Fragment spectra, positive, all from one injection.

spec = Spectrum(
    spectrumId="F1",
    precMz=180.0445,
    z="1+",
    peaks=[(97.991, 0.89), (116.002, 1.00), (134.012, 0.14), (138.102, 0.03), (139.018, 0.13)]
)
Likely calcium adduct ion: CaC6H10N3O+. Elutes at 9.5 min.

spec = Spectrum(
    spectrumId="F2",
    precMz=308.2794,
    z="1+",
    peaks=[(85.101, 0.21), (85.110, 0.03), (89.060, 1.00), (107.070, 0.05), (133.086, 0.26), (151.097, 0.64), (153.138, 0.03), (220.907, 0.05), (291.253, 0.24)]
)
[M+NH4]+ of C16H34O4; a weak lead is 2-[2-(2-decoxyethoxy)ethoxy]ethanol, CCCCCCCCCCOCCOCCOCCO or something close to it. Class: Organooxygen compounds. Elutes at 10.4 min.
Ranked candidates for C16H34O4 [M+NH4]+: 2-[2-(2-decoxyethoxy)ethoxy]ethanol, CCCCCCCCCCOCCOCCOCCO: 0.56 | 2-[2-[2-(8-methylnonoxy)ethoxy]ethoxy]ethanol, CC(C)CCCCCCCOCCOCCOCCO: 0.11 | other: 0.33
Annotated peaks: 291.253 = C16H35O4+ (NH3 lost) | 151.097 = C6H15O4+ (C10H23N lost) | 107.070 = C4H11O3+ | 85.101 = C6H13+

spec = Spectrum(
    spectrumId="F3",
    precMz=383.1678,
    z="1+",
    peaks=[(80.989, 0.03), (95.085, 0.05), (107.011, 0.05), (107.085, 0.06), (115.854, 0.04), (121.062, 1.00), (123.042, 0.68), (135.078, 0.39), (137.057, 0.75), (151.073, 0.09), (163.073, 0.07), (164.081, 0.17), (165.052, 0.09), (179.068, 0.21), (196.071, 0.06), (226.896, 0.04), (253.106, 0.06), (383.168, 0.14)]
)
Ion formula probably C17H28NaO8+. A better scan would help confirm this. Elutes at 9.8 min.
Annotated peaks: 383.168 = C17H28NaO8+ precursor | 179.068 = C8H12NaO3+ | 165.052 = C7H10NaO3+ | 163.073 = C8H12NaO2+ | 151.073 = C7H12NaO2+ | 137.057 = C6H10NaO2+ | 135.078 = C7H12NaO+ | 123.042 = C5H8NaO2+ | 121.062 = C6H10NaO+ | 107.085 = C8H11+ | 107.011 = C4H4NaO2+ | 95.085 = C7H11+

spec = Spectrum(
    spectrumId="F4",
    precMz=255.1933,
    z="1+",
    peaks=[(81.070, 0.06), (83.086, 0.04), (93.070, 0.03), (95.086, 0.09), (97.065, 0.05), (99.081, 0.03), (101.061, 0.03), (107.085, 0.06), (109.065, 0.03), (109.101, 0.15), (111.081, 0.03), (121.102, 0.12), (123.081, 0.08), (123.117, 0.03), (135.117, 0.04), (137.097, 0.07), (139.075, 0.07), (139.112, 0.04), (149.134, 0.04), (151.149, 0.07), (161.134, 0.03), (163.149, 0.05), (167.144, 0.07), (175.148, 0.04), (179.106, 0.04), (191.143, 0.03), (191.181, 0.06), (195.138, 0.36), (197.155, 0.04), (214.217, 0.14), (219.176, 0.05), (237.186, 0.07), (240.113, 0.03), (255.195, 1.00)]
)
Composition C13H28NaO3+; not identified further. This ion alone may not settle the call. Elutes at 10.0 min.

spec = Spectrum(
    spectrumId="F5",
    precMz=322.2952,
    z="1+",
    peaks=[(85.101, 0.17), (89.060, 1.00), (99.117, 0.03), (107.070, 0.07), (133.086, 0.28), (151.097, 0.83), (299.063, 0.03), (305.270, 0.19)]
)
[M+NH4]+ of C17H36O4; a weak lead is 2-[2-(2-undecoxyethoxy)ethoxy]ethanol, CCCCCCCCCCCOCCOCCOCCO or something close to it. Class: Organooxygen compounds. Elutes at 10.7 min.
Ranked candidates for C17H36O4 [M+NH4]+: 2-[2-(2-undecoxyethoxy)ethoxy]ethanol, CCCCCCCCCCCOCCOCCOCCO: 0.69 | 2-[2-[2-(9-methyldecoxy)ethoxy]ethoxy]ethanol, CC(C)CCCCCCCCOCCOCCOCCO: 0.07 | other: 0.24
Annotated peaks: 305.270 = C17H37O4+ (NH3 lost) | 151.097 = C6H15O4+ (C11H25N lost) | 107.070 = C4H11O3+ | 85.101 = C6H13+

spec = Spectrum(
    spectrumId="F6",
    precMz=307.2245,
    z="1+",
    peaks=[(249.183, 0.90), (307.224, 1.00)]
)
Ion formula probably C17H32NaO3+. Elutes at 9.6 min.
Annotated peaks: 307.224 = C17H32NaO3+ precursor | 249.183 = C14H26NaO2+ (C3H6O lost)

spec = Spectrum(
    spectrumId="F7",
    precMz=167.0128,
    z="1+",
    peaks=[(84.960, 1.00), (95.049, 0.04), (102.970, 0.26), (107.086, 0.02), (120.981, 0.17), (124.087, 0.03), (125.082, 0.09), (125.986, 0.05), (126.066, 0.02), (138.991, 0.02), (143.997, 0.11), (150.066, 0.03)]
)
Likely inorganic or metal-containing ion. Elutes at 10.2 min.

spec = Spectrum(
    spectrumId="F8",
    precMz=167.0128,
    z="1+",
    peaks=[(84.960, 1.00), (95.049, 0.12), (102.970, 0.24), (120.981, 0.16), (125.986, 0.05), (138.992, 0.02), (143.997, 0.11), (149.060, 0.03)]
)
Likely inorganic or metal-containing ion. Elutes at 9.8 min.

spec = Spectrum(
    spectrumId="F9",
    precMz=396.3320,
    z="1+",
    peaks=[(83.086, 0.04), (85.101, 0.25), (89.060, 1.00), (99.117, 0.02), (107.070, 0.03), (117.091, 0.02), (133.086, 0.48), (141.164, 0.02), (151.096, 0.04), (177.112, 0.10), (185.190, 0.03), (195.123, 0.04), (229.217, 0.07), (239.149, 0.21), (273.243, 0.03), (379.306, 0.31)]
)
[M+NH4]+ of C20H42O6; a weak lead is 2-[2-[2-[2-(2-decoxyethoxy)ethoxy]ethoxy]ethoxy]ethanol, CCCCCCCCCCOCCOCCOCCOCCOCCO or something close to it. Class: Organooxygen compounds. Elutes at 10.4 min.
Ranked candidates for C20H42O6 [M+NH4]+: 2-[2-[2-[2-(2-decoxyethoxy)ethoxy]ethoxy]ethoxy]ethanol, CCCCCCCCCCOCCOCCOCCOCCOCCO: 0.51 | CCCCC(C)CCCCOCCOCCOCCOCCOCCO: 0.06 | CCCCCCC(C)CCOCCOCCOCCOCCOCCO: 0.05 | CC(C)CCCCCCCOCCOCCOCCOCCOCCO: 0.04 | CCCCCC(C)CCCOCCOCCOCCOCCOCCO: 0.04 | other: 0.30
Annotated peaks: 379.306 = C20H43O6+ (NH3 lost) | 239.149 = C10H23O6+ (C10H23N lost) | 177.112 = C8H17O4+ | 151.096 = C6H15O4+ | 133.086 = C6H13O3+ | 89.060 = C4H9O2+ | 85.101 = C6H13+

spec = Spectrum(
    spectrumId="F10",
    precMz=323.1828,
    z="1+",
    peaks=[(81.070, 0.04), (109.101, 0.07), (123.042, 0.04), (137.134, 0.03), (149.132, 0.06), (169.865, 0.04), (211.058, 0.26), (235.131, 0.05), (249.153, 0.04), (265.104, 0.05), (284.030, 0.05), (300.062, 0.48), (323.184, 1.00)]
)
Ion formula probably C16H28NaO5+. This ion alone may not settle the call. Elutes at 10.5 min.

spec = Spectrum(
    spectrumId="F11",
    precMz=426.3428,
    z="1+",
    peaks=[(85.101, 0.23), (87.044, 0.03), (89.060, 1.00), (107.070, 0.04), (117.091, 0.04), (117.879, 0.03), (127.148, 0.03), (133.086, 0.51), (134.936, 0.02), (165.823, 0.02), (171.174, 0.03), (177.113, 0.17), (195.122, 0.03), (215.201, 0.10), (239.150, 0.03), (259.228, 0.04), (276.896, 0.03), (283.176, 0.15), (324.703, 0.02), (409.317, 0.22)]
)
Tentatively CCCCCCCCCOCCOCCOCCOCCOCCOCCO (C21H44O7, [M+NH4]+). Class: Organooxygen compounds. Elutes at 10.0 min.
Ranked candidates for C21H44O7 [M+NH4]+: CCCCCCCCCOCCOCCOCCOCCOCCOCCO: 0.66 | other: 0.34
Annotated peaks: 409.317 = C21H45O7+ (NH3 lost) | 283.176 = C12H27O7+ (C9H21N lost) | 215.201 = C13H27O2+ | 177.113 = C8H17O4+ | 133.086 = C6H13O3+ | 89.060 = C4H9O2+ | 85.101 = C6H13+

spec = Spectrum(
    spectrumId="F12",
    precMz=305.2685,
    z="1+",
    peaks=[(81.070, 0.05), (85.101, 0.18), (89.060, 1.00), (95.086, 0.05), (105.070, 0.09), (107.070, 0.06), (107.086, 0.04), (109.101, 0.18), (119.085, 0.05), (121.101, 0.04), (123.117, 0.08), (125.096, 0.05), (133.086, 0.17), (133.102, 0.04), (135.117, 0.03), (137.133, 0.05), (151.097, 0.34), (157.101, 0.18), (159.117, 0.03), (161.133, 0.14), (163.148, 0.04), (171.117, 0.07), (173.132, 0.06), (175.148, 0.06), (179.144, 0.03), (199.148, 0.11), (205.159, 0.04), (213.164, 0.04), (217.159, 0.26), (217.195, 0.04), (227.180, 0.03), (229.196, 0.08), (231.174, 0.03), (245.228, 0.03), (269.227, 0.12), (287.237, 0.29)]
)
[M+H]+ of C17H36O4; a weak lead is 2-[2-(2-undecoxyethoxy)ethoxy]ethanol, CCCCCCCCCCCOCCOCCOCCO or something close to it. Class: Organooxygen compounds. Elutes at 10.7 min.
Ranked candidates for C17H36O4 [M+H]+: 2-[2-(2-undecoxyethoxy)ethoxy]ethanol, CCCCCCCCCCCOCCOCCOCCO: 0.57 | 2-[2-[2-(8-methyldecoxy)ethoxy]ethoxy]ethanol, CCC(C)CCCCCCCOCCOCCOCCO: 0.04 | other: 0.39
Annotated peaks: 217.195 = C16H25+ (CH12O4 lost) | 163.148 = C12H19+ (C5H18O4 lost) | 161.133 = C12H17+ (C5H20O4 lost) | 151.097 = C6H15O4+ (C11H22 lost) | 137.133 = C10H17+ (C7H20O4 lost) | 125.096 = C8H13O+ (C9H24O3 lost) | 123.117 = C9H15+ (C8H22O4 lost) | 119.085 = C9H11+ (C8H26O4 lost) | 109.101 = C8H13+ (C9H24O4 lost) | 107.070 = C4H11O3+ (C13H26O lost) | 105.070 = C8H9+ | 95.086 = C7H11+ | 85.101 = C6H13+ | 81.070 = C6H9+

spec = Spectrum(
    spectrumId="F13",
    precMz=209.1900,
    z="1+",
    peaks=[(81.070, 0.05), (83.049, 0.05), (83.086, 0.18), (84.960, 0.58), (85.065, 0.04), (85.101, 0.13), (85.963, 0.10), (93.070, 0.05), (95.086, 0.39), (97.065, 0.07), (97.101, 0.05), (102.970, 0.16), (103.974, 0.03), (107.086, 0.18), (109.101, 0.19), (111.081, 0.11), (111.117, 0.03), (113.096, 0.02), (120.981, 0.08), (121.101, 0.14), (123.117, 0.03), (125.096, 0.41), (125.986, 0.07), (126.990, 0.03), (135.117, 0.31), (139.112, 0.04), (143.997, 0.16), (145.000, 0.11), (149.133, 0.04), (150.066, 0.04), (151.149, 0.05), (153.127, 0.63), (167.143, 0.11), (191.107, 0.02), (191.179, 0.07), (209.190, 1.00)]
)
Composition C14H25O+; not identified further. Elutes at 9.4 min.
Ranked candidates for C14H26O2 [M+H-H2O]+: 2,4,7,9-Tetramethyl-5-decyne-4,7-diol, CC(C)CC(C)(O)C#CC(C)(O)CC(C)C: 0.30 | other: 0.70
Annotated peaks: 209.190 = C14H25O+ precursor | 191.179 = C14H23+ (H2O lost) | 167.143 = C11H19O+ (C3H6 lost) | 153.127 = C10H17O+ (C4H8 lost) | 151.149 = C11H19+ (C3H6O lost) | 149.133 = C11H17+ (C3H8O lost) | 139.112 = C9H15O+ (C5H10 lost) | 135.117 = C10H15+ (C4H10O lost) | 125.096 = C8H13O+ (C6H12 lost) | 123.117 = C9H15+ (C5H10O lost) | 121.101 = C9H13+ (C5H12O lost) | 111.117 = C8H15+ (C6H10O lost) | 111.081 = C7H11O+ (C7H14 lost) | 109.101 = C8H13+ (C6H12O lost) | 107.086 = C8H11+ (C6H14O lost) | 97.101 = C7H13+ (C7H12O lost) | 97.065 = C6H9O+ (C8H16 lost) | 95.086 = C7H11+ (C7H14O lost) | 93.070 = C7H9+ (C7H16O lost) | 85.101 = C6H13+ (C8H12O lost) | 85.065 = C5H9O+ (C9H16 lost) | 83.086 = C6H11+ (C8H14O lost) | 83.049 = C5H7O+ (C9H18 lost) | 81.070 = C6H9+ (C8H16O lost)

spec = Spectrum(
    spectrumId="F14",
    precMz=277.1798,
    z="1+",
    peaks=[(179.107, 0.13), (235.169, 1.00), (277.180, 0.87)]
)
Likely formula C17H24O3 ([M+H]+, ion C17H25O3+). Elutes at 10.4 min.
Ranked candidates for C17H24O3 [M+H]+: (3,6-ditert-butyl-2-formylphenyl) acetate, CC(=O)Oc1c(C(C)(C)C)ccc(C(C)(C)C)c1C=O: 0.09 | (2,6-ditert-butyl-4-formylphenyl) acetate, CC(=O)Oc1c(C(C)(C)C)cc(C=O)cc1C(C)(C)C: 0.04 | CC(=O)OC=C1C=C(C(C)(C)C)C(=O)C(C(C)(C)C)=C1: 0.03 | other: 0.84
Annotated peaks: 277.180 = C17H25O3+ precursor | 235.169 = C15H23O2+ (C2H2O lost) | 179.107 = C11H15O2+ (C6H10O lost)

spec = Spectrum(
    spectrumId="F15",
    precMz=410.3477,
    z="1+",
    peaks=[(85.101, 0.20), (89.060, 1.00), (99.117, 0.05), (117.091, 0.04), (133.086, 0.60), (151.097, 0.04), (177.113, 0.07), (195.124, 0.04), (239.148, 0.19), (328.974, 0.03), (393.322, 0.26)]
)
[M+NH4]+ of C21H44O6; a weak lead is 2-[2-[2-[2-(2-undecoxyethoxy)ethoxy]ethoxy]ethoxy]ethanol, CCCCCCCCCCCOCCOCCOCCOCCOCCO or something close to it. Elutes at 10.7 min.
Ranked candidates for C21H44O6 [M+NH4]+: 2-[2-[2-[2-(2-undecoxyethoxy)ethoxy]ethoxy]ethoxy]ethanol, CCCCCCCCCCCOCCOCCOCCOCCOCCO: 0.66 | CC(C)CCCCCCCCOCCOCCOCCOCCOCCO: 0.05 | other: 0.29
Annotated peaks: 393.322 = C21H45O6+ (NH3 lost) | 239.148 = C10H23O6+ (C11H25N lost) | 99.117 = C7H15+ | 85.101 = C6H13+

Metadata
Source given for the study: environmental samples
Instrument: Q Exactive
Study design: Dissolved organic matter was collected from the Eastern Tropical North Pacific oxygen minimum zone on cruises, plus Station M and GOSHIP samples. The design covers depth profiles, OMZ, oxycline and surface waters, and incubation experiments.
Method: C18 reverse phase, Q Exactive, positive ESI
Extract: solid phase extraction (PPL), methanol
Material: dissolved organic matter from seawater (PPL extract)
Project: Lab ETNP 2017 and 2018
Accession: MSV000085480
